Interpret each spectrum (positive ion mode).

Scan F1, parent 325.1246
325.126[1000] <C14H22NaO7+ (precursor)>
308.147[11]
307.115[14] <C14H20NaO6+ (H2O lost)>
301.272[8]
293.100[14] <C13H18NaO6+ (CH4O lost)>
275.080[10]
257.069[10]
251.086[27]
250.081[189]
217.071[37] <C9H13O6+>
203.059[11]
199.060[49] <C9H11O5+>
189.053[60] <C9H10NaO3+>
167.070[10] <C9H11O3+>
165.054[10] <C9H9O3+>
163.039[10] <C9H7O3+>
157.050[38] <C7H9O4+>
153.053[8]
151.075[17] <C9H11O2+>
151.039[8] <C8H7O3+>
149.060[10] <C9H9O2+>
140.069[27]
139.076[9] <C8H11O2+>
139.039[138] <C7H7O3+>
137.060[9] <C8H9O2+>
135.080[8] <C9H11O+>
123.081[8] <C8H11O+>
97.065[9] <C6H9O+>
97.028[164] <C5H5O2+>
96.044[16]
93.070[9] <C7H9+>
85.029[18] <C4H5O2+>
81.070[33] <C6H9+>
81.034[9] <C5H5O+>
ID: Best ion formula, uncertain: C14H22NaO7+. A better scan would help confirm this. Estimated probability 0.78. It comes off at 103 s.

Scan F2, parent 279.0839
279.084[1000] <C12H16NaO6+ (precursor)>
262.145[17]
262.107[18]
261.072[20] <C12H14NaO5+ (H2O lost)>
257.063[16]
246.077[18]
225.113[17]
209.117[17]
204.043[19]
199.097[72] <C10H15O4+ (C2HNaO2 lost)>
189.090[20]
171.079[18] <C10H12NaO+>
167.070[42] <C9H11O3+>
163.075[21] <C10H11O2+>
161.096[24] <C11H13O+>
157.087[18] <C8H13O3+>
153.092[18] <C9H13O2+>
149.060[16] <C9H9O2+>
149.023[55] <C8H5O3+>
147.081[23] <C10H11O+>
141.090[27] <C8H13O2+>
139.075[23] <C8H11O2+>
137.060[17] <C8H9O2+>
123.080[16] <C8H11O+>
121.065[22] <C8H9O+>
108.045[22]
107.049[23] <C7H7O+>
99.044[20] <C5H7O2+>
97.028[19] <C5H5O2+>
96.045[17]
95.085[45] <C7H11+>
85.065[17] <C5H9O+>
85.029[20] <C4H5O2+>
83.049[19] <C5H7O+>
81.070[18] <C6H9+>
71.050[21] <C4H7O+>
ID: Best ion formula, uncertain: C12H16NaO6+. Another ion of the same compound would help confirm this. Estimated probability 0.68. It comes off at 107 s.

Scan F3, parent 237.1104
237.110[1000] <C11H18NaO4+ (precursor)>
220.133[87]
219.102[39]
219.065[88]
213.923[54]
203.127[142]
201.111[41] <C10H17O4+ (CHNa lost)>
191.070[53]
190.050[75]
177.055[72]
175.076[47]
173.081[75] <C8H13O4+ (C3H5Na lost)>
163.076[57] <C10H11O2+ (CH7NaO2 lost)>
149.060[54] <C9H9O2+ (C2H9NaO2 lost)>
141.091[98] <C8H13O2+ (C3H5NaO2 lost)>
139.075[117] <C8H11O2+ (C3H7NaO2 lost)>
137.059[45] <C8H9O2+>
135.081[51] <C9H11O+>
131.085[38] <C10H11+>
129.091[154] <C7H13O2+>
123.080[40] <C8H11O+>
121.065[98] <C8H9O+>
111.080[161] <C7H11O+>
105.070[41] <C8H9+>
96.044[323]
95.086[53] <C7H11+>
95.049[42] <C6H7O+>
93.070[131] <C7H9+>
91.054[44] <C7H7+>
83.086[168] <C6H11+>
83.049[40] <C5H7O+>
81.070[101] <C6H9+>
79.054[58] <C6H7+>
69.034[50] <C4H5O+>
67.055[49] <C5H7+>
55.055[71] <C4H7+>
ID: Best ion formula, uncertain: C11H18NaO4+. Another ion of the same compound would help confirm this. Estimated probability 0.67. It comes off at 109 s.

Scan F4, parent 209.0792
209.079[1000] <C9H14NaO4+ (precursor)>
203.059[85]
191.107[53]
191.068[455] <C9H12NaO3+ (H2O lost)>
184.969[57]
181.086[62]
177.054[80]
173.096[62]
168.077[139]
167.071[131] <C9H11O3+ (H3NaO lost)>
163.112[72]
163.076[157]
163.039[59]
151.039[149]
150.066[133]
149.096[68]
149.060[273] <C9H9O2+ (H5NaO2 lost)>
147.080[57]
145.101[78]
135.081[74] <C9H11O+ (H3NaO3 lost)>
131.086[109]
125.060[78] <C7H9O2+ (C2H5NaO2 lost)>
121.065[141] <C8H9O+ (CH5NaO3 lost)>
121.028[183] <C7H5O2+ (C2H9NaO2 lost)>
111.044[110] <C6H7O2+ (C3H7NaO2 lost)>
109.065[62] <C7H9O+>
107.085[76] <C8H11+>
107.049[98] <C7H7O+>
93.070[80] <C7H9+>
91.054[53] <C7H7+>
87.026[95]
84.960[71]
81.070[63] <C6H9+>
81.034[72] <C5H5O+>
79.054[66] <C6H7+>
56.965[78]
ID: Ion C9H14NaO4+, likely [M+Na]+ of C9H14O4; structure open. Another ion of the same compound would help confirm this. Estimated probability 0.70. It comes off at 105 s.

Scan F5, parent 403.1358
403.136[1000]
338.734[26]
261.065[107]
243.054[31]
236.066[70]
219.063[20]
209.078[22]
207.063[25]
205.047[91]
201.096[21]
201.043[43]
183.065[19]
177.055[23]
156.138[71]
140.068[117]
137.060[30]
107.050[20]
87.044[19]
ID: Best ion formula, uncertain: C19H24NaO8+. A better scan would help confirm this. It comes off at 108 s.

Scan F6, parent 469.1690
469.171[1000] <C20H30NaO11+ (precursor)>
373.059[35]
323.110[39] <C14H20NaO7+>
323.074[41] <C13H16NaO8+>
303.089[30]
209.081[52] <C11H13O4+>
192.078[49]
191.070[38] <C11H11O3+>
181.049[58] <C9H9O4+>
168.138[33]
153.092[30] <C9H13O2+>
153.018[326] <C7H5O4+>
140.068[250]
137.060[38] <C8H9O2+>
132.140[33]
84.962[26]
63.999[26]
ID: [M+Na]+ of C20H30O11; a weak lead is COc1ccc(CCOC2OC(COC3OCC(O)C(O)C3O)C(O)C(O)C2O)cc1 or something close to it. A better scan would help confirm this. Estimated probability 0.55. It comes off at 104 s.
Candidates for C20H30O11 [M+Na]+, with the chance of each: COc1ccc(CCOC2OC(COC3OCC(O)C(O)C3O)C(O)C(O)C2O)cc1, p=17% | other, p=83%

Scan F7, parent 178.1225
178.123[1000] <C11H16NO+ (precursor)>
161.080[34]
160.076[207]
147.044[151]
123.044[26]
120.052[41]
119.049[526] <C8H7O+ (C3H9N lost)>
105.070[22] <C8H9+ (C3H7NO lost)>
91.054[135] <C7H7+ (C4H9NO lost)>
58.066[205] <C3H8N+>
ID: Ion C11H16NO+, likely [M]+ of C11H16NO; structure open. Estimated probability 0.76. It comes off at 102 s.
Candidates for C11H16NO [M]+, with the chance of each: (2-formylphenyl)methyl-trimethylazanium, C[N+](C)(C)Cc1ccccc1C=O, p=15% | (3-formylphenyl)methyl-trimethylazanium, C[N+](C)(C)Cc1cccc(C=O)c1, p=5% | trimethyl(phenacyl)azanium, C[N+](C)(C)CC(=O)c1ccccc1, p=3% | other, p=77%

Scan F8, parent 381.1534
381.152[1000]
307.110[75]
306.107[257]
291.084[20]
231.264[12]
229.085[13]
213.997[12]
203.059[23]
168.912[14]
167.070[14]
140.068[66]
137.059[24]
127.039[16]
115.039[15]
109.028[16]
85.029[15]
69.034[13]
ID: Fragments with one fitting formula: 115.039 C5H7O3+, 85.029 C4H5O2+. Formula: undetermined. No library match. It comes off at 104 s.

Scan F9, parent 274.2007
239.092[930]
221.082[1000]
217.039[277]
211.097[303]
203.070[340]
193.086[753]
179.070[863]
175.076[887]
167.071[192]
165.091[255]
153.091[253]
151.076[349]
151.039[579]
149.060[135] <C9H9O2+>
147.080[362] <C10H11O+>
139.076[391] <C8H11O2+>
133.065[182] <C9H9O+>
125.060[280] <C7H9O2+>
121.065[253] <C8H9O+>
119.086[258] <C9H11+>
111.081[250] <C7H11O+>
111.044[231] <C6H7O2+>
109.065[243] <C7H9O+>
109.029[708] <C6H5O2+>
107.049[260] <C7H7O+>
105.070[230] <C8H9+>
99.044[211] <C5H7O2+>
97.065[416] <C6H9O+>
97.028[258] <C5H5O2+>
93.070[326] <C7H9+>
85.028[172] <C4H5O2+>
81.070[299] <C6H9+>
79.054[260] <C6H7+>
74.097[520] <C4H12N+>
71.050[247] <C4H7O+>
69.034[136] <C4H5O+>
ID: Best ion formula, uncertain: C14H28NO4+. Another ion of the same compound would help confirm this. Estimated probability 0.64. It comes off at 106 s.

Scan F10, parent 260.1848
243.121[139]
241.107[107]
225.112[161]
214.144[212] <C11H20NO3+ (C2H6O lost)>
207.101[126]
201.042[131]
196.133[372] <C11H18NO2+ (C2H8O2 lost)>
187.133[108] <C10H19O3+ (C3H7NO lost)>
187.096[110] <C9H15O4+ (C4H11N lost)>
179.106[152] <C11H15O2+ (C2H11NO2 lost)>
179.070[140]
169.086[134]
151.075[617]
149.060[163]
141.091[117] <C8H13O2+>
137.060[116] <C8H9O2+>
133.101[159]
127.075[117] <C7H11O2+>
123.080[1000] <C8H11O+>
121.101[126]
121.065[213] <C8H9O+>
121.029[134] <C7H5O2+>
119.086[114] <C9H11+>
117.055[468] <C5H9O3+>
107.086[113] <C8H11+>
107.049[108] <C7H7O+>
105.070[223] <C8H9+>
97.065[124] <C6H9O+>
95.086[438] <C7H11+>
93.070[129] <C7H9+>
85.029[132] <C4H5O2+>
81.070[370] <C6H9+>
79.054[213] <C6H7+>
74.097[617]
74.024[183]
57.034[276] <C3H5O+>
ID: Best ion formula, uncertain: C13H26NO4+. Estimated probability 0.78. It comes off at 110 s.

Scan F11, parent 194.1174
194.117[1000] <C11H16NO2+ (precursor)>
177.090[105] <C11H13O2+ (NH3 lost)>
177.055[127]
175.076[46]
167.071[43]
165.090[63] <C10H13O2+ (CH3N lost)>
161.059[56]
153.091[42] <C9H13O2+ (C2H3N lost)>
153.055[61]
151.076[117] <C9H11O2+ (C2H5N lost)>
149.096[127] <C10H13O+ (CH3NO lost)>
149.060[129] <C9H9O2+ (C2H7N lost)>
147.081[78] <C10H11O+ (CH5NO lost)>
138.044[42]
136.047[42]
135.080[105] <C9H11O+ (C2H5NO lost)>
135.044[551] <C8H7O2+ (C3H9N lost)>
133.065[104] <C9H9O+ (C2H7NO lost)>
131.086[81] <C10H11+ (CH5NO2 lost)>
121.065[112] <C8H9O+ (C3H7NO lost)>
119.085[53] <C9H11+ (C2H5NO2 lost)>
117.070[48] <C9H9+ (C2H7NO2 lost)>
111.044[58] <C6H7O2+ (C5H9N lost)>
109.029[60] <C6H5O2+ (C5H11N lost)>
107.086[58] <C8H11+ (C3H5NO2 lost)>
107.049[107] <C7H7O+ (C4H9NO lost)>
105.070[103] <C8H9+ (C3H7NO2 lost)>
95.049[53] <C6H7O+ (C5H9NO lost)>
93.070[77] <C7H9+>
91.054[98] <C7H7+>
81.034[88] <C5H5O+>
79.054[88] <C6H7+>
59.050[49] <C3H7O+>
58.066[135] <C3H8N+>
56.965[56]
55.018[39] <C3H3O+>
ID: Ion C11H16NO2+, likely [M+H]+ of C11H15NO2; structure open. Estimated probability 0.85. It comes off at 103 s.
Candidates for C11H15NO2 [M+H]+, with the chance of each: 3,4-Methylenedioxy-N-methylamphetamine (MDMA), CNC(C)Cc1ccc2c(c1)OCO2, p=16% | 1,3-Benzodioxolylbutanamine, CCC(N)Cc1ccc2c(c1)OCO2, p=9% | other, p=75%

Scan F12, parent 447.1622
447.162[1000] <C21H28NaO9+ (precursor)>
416.140[102]
415.137[457] <C20H24NaO8+ (CH4O lost)>
302.194[51]
267.086[168]
261.064[313]
243.054[124]
219.056[55]
201.043[235]
183.032[26]
176.040[47]
175.037[620] <C8H8NaO3+>
147.065[53] <C6H11O4+>
140.068[70]
129.055[212] <C6H9O3+>
105.034[319] <C7H5O+>
85.029[445] <C4H5O2+>
71.049[302] <C4H7O+>
ID: Best ion formula, uncertain: C21H28NaO9+. Estimated probability 0.66. It comes off at 107 s.

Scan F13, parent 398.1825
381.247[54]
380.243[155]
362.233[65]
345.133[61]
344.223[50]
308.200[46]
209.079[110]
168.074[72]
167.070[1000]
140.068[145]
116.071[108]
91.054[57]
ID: Fragments with one fitting formula: 116.071 C5H10NO2+, 91.054 C7H7+. Formula: undetermined. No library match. It comes off at 109 s.

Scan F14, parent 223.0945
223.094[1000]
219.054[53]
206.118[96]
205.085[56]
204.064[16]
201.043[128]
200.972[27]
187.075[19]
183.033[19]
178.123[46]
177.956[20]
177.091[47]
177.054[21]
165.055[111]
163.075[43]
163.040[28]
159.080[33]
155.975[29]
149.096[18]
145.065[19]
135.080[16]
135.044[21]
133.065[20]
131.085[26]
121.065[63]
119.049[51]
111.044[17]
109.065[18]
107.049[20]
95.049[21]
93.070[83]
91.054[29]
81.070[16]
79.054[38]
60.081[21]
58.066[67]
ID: Neutral losses: H2O to 205.085, 2 H2O to 187.075, C2H6O to 177.054. Fragments with one fitting formula: 131.085 C10H11+, 93.070 C7H9+, 81.070 C6H9+, 79.054 C6H7+, 60.081 C3H10N+, 58.066 C3H8N+. Formula: undetermined. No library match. It comes off at 104 s.

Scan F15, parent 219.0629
219.063[441] <C10H12NaO4+ (precursor)>
203.091[144]
201.043[127]
189.091[167]
185.081[346]
184.105[172]
183.102[1000]
179.071[121] <C10H11O3+ (HNaO lost)>
175.075[154]
167.070[794] <C9H11O3+ (CHNaO lost)>
165.091[500]
159.081[177]
151.039[276] <C8H7O3+ (C2H5NaO lost)>
149.060[236] <C9H9O2+ (CH3NaO2 lost)>
147.081[151]
145.034[260]
141.054[142] <C7H9O3+ (C3H3NaO lost)>
139.075[157] <C8H11O2+ (C2HNaO2 lost)>
137.096[322]
131.086[141]
125.060[200] <C7H9O2+ (C3H3NaO2 lost)>
123.100[169]
123.081[187] <C8H11O+ (C2HNaO3 lost)>
122.096[152]
119.086[510]
109.101[129]
105.070[143] <C8H9+>
99.044[198] <C5H7O2+>
97.065[137] <C6H9O+>
95.086[156] <C7H11+>
93.070[168] <C7H9+>
91.054[166] <C7H7+>
85.029[159] <C4H5O2+>
81.070[875] <C6H9+>
79.054[166] <C6H7+>
56.965[150]
ID: Ion formula C10H12NaO4+; adduct and structure open. Another ion of the same compound would help confirm this. Estimated probability 0.96. It comes off at 108 s.

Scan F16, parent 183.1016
183.101[257] <C10H15O3+ (precursor)>
165.091[662] <C10H13O2+ (H2O lost)>
165.055[166]
161.012[265]
159.969[195]
155.070[87] <C8H11O3+ (C2H4 lost)>
147.081[317] <C10H11O+ (2 H2O lost)>
141.959[251]
137.096[812] <C9H13O+ (CH2O2 lost)>
137.060[139] <C8H9O2+ (C2H6O lost)>
131.974[389]
125.060[110] <C7H9O2+ (C3H6O lost)>
123.080[631] <C8H11O+ (C2H4O2 lost)>
123.044[275] <C7H7O2+ (C3H8O lost)>
121.101[84]
121.065[87] <C8H9O+ (C2H6O2 lost)>
120.089[100]
119.086[720] <C9H11+ (CH2O2 + H2O lost)>
113.964[1000]
109.101[188] <C8H13+ (C2H2O3 lost)>
109.065[162] <C7H9O+ (C3H6O2 lost)>
105.070[180] <C8H9+ (C2H6O3 lost)>
99.044[124] <C5H7O2+ (C5H8O lost)>
97.065[143] <C6H9O+ (C4H6O2 lost)>
95.086[399] <C7H11+ (C3H4O3 lost)>
95.049[302] <C6H7O+ (C4H8O2 lost)>
93.070[266] <C7H9+ (C3H6O3 lost)>
91.054[230] <C7H7+ (C3H8O3 lost)>
85.029[168] <C4H5O2+ (C6H10O lost)>
83.049[96] <C5H7O+>
81.070[174] <C6H9+>
79.054[123] <C6H7+>
72.937[130]
71.049[111] <C4H7O+>
67.055[168] <C5H7+>
56.965[124]
ID: Ion C10H15O3+, likely [M+H]+ of C10H14O3; structure open. Estimated probability 0.77. It comes off at 102 s.

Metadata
Species: Mus musculus
Mass spectrometer: Q Exactive
Preparation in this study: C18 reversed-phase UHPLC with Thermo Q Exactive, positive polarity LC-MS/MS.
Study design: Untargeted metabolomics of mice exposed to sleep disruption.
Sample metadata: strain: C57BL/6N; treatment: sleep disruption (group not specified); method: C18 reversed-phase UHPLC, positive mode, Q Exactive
Dataset: ONR MouseStudy
